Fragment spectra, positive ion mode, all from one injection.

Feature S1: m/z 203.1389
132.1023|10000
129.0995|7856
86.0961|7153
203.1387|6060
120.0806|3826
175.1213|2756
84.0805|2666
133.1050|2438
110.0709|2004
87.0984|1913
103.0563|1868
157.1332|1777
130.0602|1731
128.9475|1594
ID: C9H19N2O3+; most likely C9H18N2O3 as [M+H]+. No structure assigned. Retention time: 0.9 min.

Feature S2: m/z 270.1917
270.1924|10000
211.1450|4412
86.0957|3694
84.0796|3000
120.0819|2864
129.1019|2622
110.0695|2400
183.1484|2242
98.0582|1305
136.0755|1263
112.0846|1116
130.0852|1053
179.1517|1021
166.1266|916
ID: C12H24N5O2+; most likely C12H23N5O2 as [M+H]+. No structure assigned. This scan alone may not settle the call. Confidence 0.85. Retention time: 1.1 min.
Peak assignments: 270.1924 C12H24N5O2+ precursor; 211.1450 C11H19N2O2+ (loss of CH5N3); 179.1517 C6H19N4O2+ (loss of C6H5N); 136.0755 C8H10NO+ (loss of C4H14N4O); 129.1019 C6H13N2O+ (loss of C6H11N3O); 120.0819 C8H10N+ (loss of C4H14N4O2); 86.0957 C5H12N+ (loss of C7H12N4O2)
Chance of each structure for C12H23N5O2 [M+H]+: cyclo(L-Leu-Arg), CC(C)CC1NC(=O)C(CCCNC(=N)N)NC1=O (15%); CCC(C)C1NC(=O)C(CCCNC(=N)N)NC1=O (in silico) (5%); none of these (80%)

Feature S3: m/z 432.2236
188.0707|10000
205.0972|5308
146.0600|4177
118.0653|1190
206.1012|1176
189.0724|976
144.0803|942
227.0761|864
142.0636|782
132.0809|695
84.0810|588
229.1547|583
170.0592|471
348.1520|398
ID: [M+H]+ of C21H29N5O5; a weak lead is CC(C)CC(NC(=O)C(N)CC(N)=O)C(=O)NC(Cc1c[nH]c2ccccc12)C(=O)O or something close to it. Confidence 0.52. Retention time: 1.5 min.
Peak assignments: 229.1547 C11H21N2O3+; 205.0972 C11H13N2O2+; 188.0707 C11H10NO2+; 146.0600 C9H8NO+; 144.0803 C10H10N+; 132.0809 C9H10N+; 118.0653 C8H8N+; 84.0810 C5H10N+
Chance of each structure for C21H29N5O5 [M+H]+: CC(C)CC(NC(=O)C(N)CC(N)=O)C(=O)NC(Cc1c[nH]c2ccccc12)C(=O)O (23%); CCC(C)C(NC(=O)C(N)CC(N)=O)C(=O)NC(Cc1c[nH]c2ccccc12)C(=O)O (7%); none of these (70%)

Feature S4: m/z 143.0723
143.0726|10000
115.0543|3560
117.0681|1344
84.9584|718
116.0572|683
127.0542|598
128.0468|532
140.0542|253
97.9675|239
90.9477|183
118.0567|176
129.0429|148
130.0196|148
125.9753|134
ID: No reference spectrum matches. No confident formula. Small ions: 127.0542 C10H7+, 115.0543 C9H7+. Retention time: 1.5 min.

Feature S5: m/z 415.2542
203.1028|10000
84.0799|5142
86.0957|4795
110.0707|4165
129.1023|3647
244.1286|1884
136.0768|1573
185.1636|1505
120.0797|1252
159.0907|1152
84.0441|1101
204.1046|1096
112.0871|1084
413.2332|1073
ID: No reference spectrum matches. No confident formula. Small ions: 136.0768 C8H10NO+, 110.0707 C5H8N3+, 86.0957 C5H12N+, 84.0799 C5H10N+, 84.0441 C4H6NO+. Commonly read as 136.0768 (tyrosine immonium), 110.0707 (histidine immonium), 86.0957 (leucine or isoleucine immonium), though other structures fit. Retention time: 2.3 min.

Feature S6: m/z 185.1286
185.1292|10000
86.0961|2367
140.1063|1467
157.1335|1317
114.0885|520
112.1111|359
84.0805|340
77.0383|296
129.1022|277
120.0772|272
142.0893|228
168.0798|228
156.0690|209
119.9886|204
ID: C9H17N2O2+; most likely C9H16N2O2 as [M+H]+. No structure assigned. Class: Carboxylic acids and derivatives. Confidence 0.84. Retention time: 2.5 min.
Peak assignments: 185.1292 C9H17N2O2+ precursor; 157.1335 C8H17N2O+ (loss of CO); 140.1063 C8H14NO+ (loss of CH3NO); 129.1022 C6H13N2O+ (loss of C3H4O); 86.0961 C5H12N+ (loss of C4H5NO2); 84.0805 C5H10N+ (loss of C4H7NO2); 77.0383 C6H5+ (loss of C3H12N2O2)
Chance of each structure for C9H16N2O2 [M+H]+: 3-methyl-6-(2-methylpropyl)piperazine-2,5-dione, CC(C)CC1NC(=O)C(C)NC1=O (20%); 3-[(2S)-Butan-2-yl]-6-methylpiperazine-2,5-dione, CCC(C)C1NC(=O)C(C)NC1=O (11%); none of these (69%)

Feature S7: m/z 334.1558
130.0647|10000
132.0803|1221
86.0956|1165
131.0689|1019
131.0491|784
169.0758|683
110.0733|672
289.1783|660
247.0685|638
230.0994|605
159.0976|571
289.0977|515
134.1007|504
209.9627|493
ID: C20H20N3O2+; most likely C20H19N3O2 as [M+H]+. No structure assigned. Confidence 0.73. Retention time: 3.0 min.
Peak assignments: 289.0977 C18H13N2O2+ (loss of C2H7N); 169.0758 C11H9N2+ (loss of C9H11NO2); 132.0803 C9H10N+; 131.0491 C9H7O+; 130.0647 C9H8N+; 86.0956 C5H12N+

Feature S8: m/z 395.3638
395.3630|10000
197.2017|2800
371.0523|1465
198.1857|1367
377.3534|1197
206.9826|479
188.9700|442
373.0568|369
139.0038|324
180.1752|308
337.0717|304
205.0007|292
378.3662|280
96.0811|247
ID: Tentative composition C24H47N2O2+. Confidence 0.58. Retention time: 4.6 min.
Peak assignments: 395.3630 C24H47N2O2+ precursor; 377.3534 C24H45N2O+ (loss of H2O); 198.1857 C12H24NO+ (loss of C12H23NO); 197.2017 C12H25N2+ (loss of C12H22O2); 180.1752 C12H22N+; 96.0811 C6H10N+

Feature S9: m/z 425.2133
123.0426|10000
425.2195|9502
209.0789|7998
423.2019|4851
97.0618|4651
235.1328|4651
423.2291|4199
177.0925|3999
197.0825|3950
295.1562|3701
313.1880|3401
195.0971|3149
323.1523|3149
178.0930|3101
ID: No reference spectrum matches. No confident formula. Retention time: 10.0 min.

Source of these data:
Source: Gordonibacter sp.
Acquired on: maXis
Preparation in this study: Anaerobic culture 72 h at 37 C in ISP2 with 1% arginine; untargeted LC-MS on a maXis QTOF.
Method: maXis
Medium: ISP2 with 1% arginine
Setting: anaerobic, 37 C
Time: 72 h
Strain: 28C
Project: UCSF E lenta cultures of 30 isolates
MassIVE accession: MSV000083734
